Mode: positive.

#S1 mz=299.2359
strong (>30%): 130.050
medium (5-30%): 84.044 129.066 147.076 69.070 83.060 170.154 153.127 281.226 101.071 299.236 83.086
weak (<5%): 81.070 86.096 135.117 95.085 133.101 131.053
Best ion formula, uncertain: C21H31O+. This scan alone may not settle the call. Much of the strong signal is not assigned to this ion. Retention time: 261 s.

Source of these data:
Organism or sample type: Homo sapiens
Mass spectrometer: Q Exactive
Preparation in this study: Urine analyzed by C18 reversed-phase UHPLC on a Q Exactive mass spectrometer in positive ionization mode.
Material: urine
Method: C18 RP-UHPLC positive mode, Q Exactive
Clinical group: healthy
Dataset: SEED Grants - - Urine
MassIVE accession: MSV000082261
